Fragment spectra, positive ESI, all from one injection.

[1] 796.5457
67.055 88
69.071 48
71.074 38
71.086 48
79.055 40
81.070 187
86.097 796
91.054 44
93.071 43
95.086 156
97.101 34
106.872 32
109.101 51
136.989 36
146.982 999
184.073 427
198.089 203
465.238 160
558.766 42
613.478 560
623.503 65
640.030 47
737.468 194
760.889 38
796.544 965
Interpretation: Likely the lipid PC 34:2;O (C42H80NO9P, [M+Na]+). Confidence 0.80. RT 11.4 min.

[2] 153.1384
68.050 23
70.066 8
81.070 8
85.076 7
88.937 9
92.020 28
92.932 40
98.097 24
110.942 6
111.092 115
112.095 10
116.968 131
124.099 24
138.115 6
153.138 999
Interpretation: Ion formula C9H17N2+; adduct and structure open. RT 11.4 min.

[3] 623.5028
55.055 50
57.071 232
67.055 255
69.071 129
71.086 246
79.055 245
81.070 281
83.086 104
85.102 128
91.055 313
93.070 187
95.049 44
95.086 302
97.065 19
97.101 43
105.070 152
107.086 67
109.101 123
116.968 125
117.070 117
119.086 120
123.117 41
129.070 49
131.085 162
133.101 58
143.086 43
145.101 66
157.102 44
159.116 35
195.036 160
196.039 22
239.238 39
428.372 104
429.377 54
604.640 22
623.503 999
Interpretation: Best ion formula, uncertain: C41H67O4+. RT 11.4 min.

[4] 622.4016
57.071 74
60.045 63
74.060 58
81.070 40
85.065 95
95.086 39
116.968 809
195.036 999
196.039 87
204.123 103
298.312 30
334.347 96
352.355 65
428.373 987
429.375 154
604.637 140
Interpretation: Fragments with one fitting formula: 85.065 C5H9O+, 74.060 C3H8NO+, 57.071 C4H9+. RT 11.3 min.

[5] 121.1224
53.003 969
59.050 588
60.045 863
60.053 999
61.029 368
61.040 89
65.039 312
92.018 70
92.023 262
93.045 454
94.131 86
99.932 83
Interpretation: Unassigned. RT 11.3 min.

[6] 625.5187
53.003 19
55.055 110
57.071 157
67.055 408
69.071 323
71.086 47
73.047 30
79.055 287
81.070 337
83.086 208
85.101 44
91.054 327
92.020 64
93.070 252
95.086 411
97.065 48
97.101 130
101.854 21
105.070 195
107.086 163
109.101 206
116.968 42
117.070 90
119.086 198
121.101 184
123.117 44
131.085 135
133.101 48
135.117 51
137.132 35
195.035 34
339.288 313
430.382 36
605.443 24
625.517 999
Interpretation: C41H69O4+; most likely C41H70O5 as [M+H-H2O]+. No structure assigned. Confidence 0.90. RT 11.3 min.

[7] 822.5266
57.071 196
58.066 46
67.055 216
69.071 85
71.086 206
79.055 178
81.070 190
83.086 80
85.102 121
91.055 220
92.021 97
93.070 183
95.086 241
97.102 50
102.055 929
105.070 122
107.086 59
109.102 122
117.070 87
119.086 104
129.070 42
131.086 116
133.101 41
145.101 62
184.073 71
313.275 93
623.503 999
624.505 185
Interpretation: C45H77NO10P+; most likely C45H76NO10P as [M+H]+. No structure assigned. Confidence 0.92. RT 11.4 min.
Structure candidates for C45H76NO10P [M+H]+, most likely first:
- CCC=CCC=CCC=CCC=CCC=CCC=CCCC(=O)OC(COC(=O)CCCCCCCCCCCCCCC)COP(=O)(O)OCCNCC(=O)O (in silico): 0.15
- CCC=CCC=CCC=CCC=CCC=CCC=CCCC(=O)OC(COC(=O)CCCCCCCCCCCCCCC)COP(=O)(O)OCCN(C)C(=O)O (in silico): 0.03
- none of these: 0.82

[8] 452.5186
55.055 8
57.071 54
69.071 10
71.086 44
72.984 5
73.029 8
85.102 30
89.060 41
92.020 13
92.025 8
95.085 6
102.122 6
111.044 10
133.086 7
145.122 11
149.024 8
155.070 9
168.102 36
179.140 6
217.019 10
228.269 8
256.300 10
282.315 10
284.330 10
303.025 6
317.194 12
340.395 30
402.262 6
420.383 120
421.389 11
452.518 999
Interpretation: Best ion formula, uncertain: C31H66N+. RT 11.4 min.

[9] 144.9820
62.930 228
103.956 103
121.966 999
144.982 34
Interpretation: Reads as inorganic or metal-containing ion. Confidence 0.80. RT 11.3 min.

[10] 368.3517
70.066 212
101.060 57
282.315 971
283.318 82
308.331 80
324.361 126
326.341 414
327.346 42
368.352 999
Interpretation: Ion formula C23H46NO2+; adduct and structure open. RT 11.3 min.

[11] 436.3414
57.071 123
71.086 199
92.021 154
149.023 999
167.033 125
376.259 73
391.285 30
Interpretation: C26H46NO4+; most likely C26H42O4 as [M+NH4]+. No structure assigned. Class: Benzene and substituted derivatives. Confidence 0.90. RT 11.2 min.
Structure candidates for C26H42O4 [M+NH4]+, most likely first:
- Dinonyl phthalate, CCCCCCCCCOC(=O)c1ccccc1C(=O)OCCCCCCCCC: 0.11
- Octyl decyl phthalate, CCCCCCCCCCOC(=O)c1ccccc1C(=O)OCCCCCCCC: 0.05
- 1-O-heptyl 2-O-undecyl benzene-1,2-dicarboxylate, CCCCCCCCCCCOC(=O)c1ccccc1C(=O)OCCCCCCC: 0.04
- bis(2-ethylheptyl) benzene-1,2-dicarboxylate, CCCCCC(CC)COC(=O)c1ccccc1C(=O)OCC(CC)CCCCC: 0.03
- none of these: 0.77

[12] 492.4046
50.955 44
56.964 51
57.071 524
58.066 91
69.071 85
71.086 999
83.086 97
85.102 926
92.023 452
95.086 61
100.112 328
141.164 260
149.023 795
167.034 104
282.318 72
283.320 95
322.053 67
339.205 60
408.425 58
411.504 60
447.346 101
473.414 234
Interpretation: Best ion formula, uncertain: C30H54NO4+. Class: Benzene and substituted derivatives. Confidence 0.82. RT 11.4 min.

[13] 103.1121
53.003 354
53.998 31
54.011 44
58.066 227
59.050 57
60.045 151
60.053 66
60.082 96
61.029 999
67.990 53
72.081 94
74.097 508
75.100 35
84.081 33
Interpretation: Fragments with one fitting formula: 74.097 C4H12N+, 72.081 C4H10N+. RT 11.3 min.

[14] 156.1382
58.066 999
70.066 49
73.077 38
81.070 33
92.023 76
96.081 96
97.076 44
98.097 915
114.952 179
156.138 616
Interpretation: [M+H]+ of C9H17NO; best candidate, uncertain: Triacetonamine, CC1(C)CC(=O)CC(C)(C)N1. Confidence 0.66. RT 11.3 min.
Structure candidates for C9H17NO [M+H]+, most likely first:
- Triacetonamine, CC1(C)CC(=O)CC(C)(C)N1: 0.66
- none of these: 0.34

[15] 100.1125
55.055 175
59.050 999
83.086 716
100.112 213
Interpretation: Ion formula C6H14N+; adduct and structure open. RT 11.3 min.

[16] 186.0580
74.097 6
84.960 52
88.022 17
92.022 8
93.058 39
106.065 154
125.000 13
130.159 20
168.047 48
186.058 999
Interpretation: Best ion formula, uncertain: C8H12NO2S+. Confidence 0.62. RT 11.4 min.

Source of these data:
Source: Homo sapiens
Acquired on: Q-Exactive MS
Study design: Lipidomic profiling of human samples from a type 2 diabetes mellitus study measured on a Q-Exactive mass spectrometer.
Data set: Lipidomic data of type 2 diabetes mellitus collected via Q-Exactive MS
Keywords: metabolomics
